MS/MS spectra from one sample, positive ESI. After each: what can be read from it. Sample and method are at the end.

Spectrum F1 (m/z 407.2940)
55.0544 = 11 "C4H7+"; 57.0701 = 14 "C4H9+"; 69.0698 = 58 "C5H9+"; 81.0697 = 16 "C6H9+"; 83.0854 = 47 "C6H11+"; 93.0698 = 7 "C7H9+"; 95.0854 = 20 "C7H11+"; 107.0853 = 16 "C8H11+"; 109.1010 = 14 "C8H13+"; 119.0853 = 12 "C9H11+"
121.1008 = 11 "C9H13+"; 123.1167 = 6 "C9H15+"; 133.1009 = 12 "C10H13+"; 135.1165 = 8 "C10H15+"; 145.1011 = 6 "C11H13+"; 147.1166 = 7 "C11H15+"; 154.0495 = 100; 159.1165 = 7 "C12H15+"; 168.0652 = 10; 173.0957 = 26 "C12H13O+"
187.0753 = 7 "C12H11O2+"; 187.1114 = 7 "C13H15O+"; 199.1114 = 14 "C14H15O+"; 203.1790 = 11 "C15H23+"; 210.1121 = 81; 211.1125 = 13; 225.1269 = 7 "C16H17O+"; 239.1424 = 8 "C17H19O+"; 247.1477 = 10 "C19H19+"; 263.1424 = 7 "C19H19O+"
265.1577 = 9 "C19H21O+"; 282.1607 = 6; 319.2053 = 6 "C23H27O+ (loss of C5H12O)"; 371.2715 = 11 "C28H35+ (loss of 2 H2O)"; 389.2826 = 14 "C28H37O+ (loss of H2O)"; 407.2930 = 63 "C28H39O2+ precursor"
Identity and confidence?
C28H39O2+; most likely C28H38O2 as [M+H]+. No structure assigned. A better scan would help confirm this. (p = 0.73). Observed at 8.8 min.

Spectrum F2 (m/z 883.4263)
71.0854 = 40 "C5H11+"; 81.0334 = 8 "C5H5O+"; 81.0697 = 3 "C6H9+"; 86.0964 = 3; 95.0854 = 2 "C7H11+"; 97.0283 = 7 "C5H5O2+"; 99.0803 = 42 "C6H11O+"; 104.1068 = 10; 109.0282 = 34 "C6H5O2+"; 127.0387 = 19 "C6H7O3+"
139.0385 = 2 "C7H7O3+"; 169.0491 = 5 "C8H9O4+"; 184.0730 = 4; 283.9971 = 3; 305.9797 = 16; 306.9797 = 4; 307.1132 = 3; 367.1362 = 3 "C16H24NaO8+"; 410.1400 = 3; 412.1559 = 5
423.1982 = 4 "C20H32NaO8+"; 472.2628 = 5; 481.2881 = 2 "C37H37+"; 483.2182 = 4 "C22H36NaO10+"; 484.2123 = 4; 539.2819 = 3; 606.2529 = 4; 609.2502 = 3 "C28H42NaO13+"; 707.3215 = 3 "C34H52NaO14+"; 708.3101 = 2
767.3416 = 11 "C36H56NaO16+"; 768.3480 = 3; 811.4714 = 2; 823.4050 = 15 "C40H64NaO16+ (loss of C2H4O2)"; 824.4120 = 3; 883.4229 = 100 "C42H68NaO18+ precursor"
Best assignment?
Best ion formula, uncertain: C42H68NaO18+. (p = 0.51). Observed at 8.8 min.

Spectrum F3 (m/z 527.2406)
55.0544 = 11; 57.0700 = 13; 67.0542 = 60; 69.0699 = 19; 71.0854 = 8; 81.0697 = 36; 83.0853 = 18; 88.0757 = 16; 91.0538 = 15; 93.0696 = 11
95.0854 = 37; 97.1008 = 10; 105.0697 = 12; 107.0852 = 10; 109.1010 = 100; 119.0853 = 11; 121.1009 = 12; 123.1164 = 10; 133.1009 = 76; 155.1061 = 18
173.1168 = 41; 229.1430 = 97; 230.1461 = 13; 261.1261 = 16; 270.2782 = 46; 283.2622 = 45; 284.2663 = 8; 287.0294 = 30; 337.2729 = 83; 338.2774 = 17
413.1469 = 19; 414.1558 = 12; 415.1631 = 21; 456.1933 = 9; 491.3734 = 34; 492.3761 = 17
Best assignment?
By mass alone: 173.1168 C9H17O3+, 155.1061 C9H15O2+, 133.1009 C10H13+, 123.1164 C9H15+, 121.1009 C9H13+, 119.0853 C9H11+, 109.1010 C8H13+, 107.0852 C8H11+, 105.0697 C8H9+, 97.1008 C7H13+, 95.0854 C7H11+, 93.0696 C7H9+, 91.0538 C7H7+, 88.0757 C4H10NO+, 83.0853 C6H11+, 81.0697 C6H9+, 71.0854 C5H11+, 69.0699 C5H9+, 67.0542 C5H7+, 57.0700 C4H9+, 55.0544 C4H7+. Observed at 8.8 min.

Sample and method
MS platform: Q Exactive
Preparation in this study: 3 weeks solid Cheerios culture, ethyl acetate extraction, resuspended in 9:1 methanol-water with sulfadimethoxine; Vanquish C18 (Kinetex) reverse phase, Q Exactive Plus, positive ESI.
Run type: pooled QC
Method: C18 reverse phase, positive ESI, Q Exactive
Dataset: Chemical and Genetic Fungal Diversity
Tags: LCMS, ALTERNARIA
Accession: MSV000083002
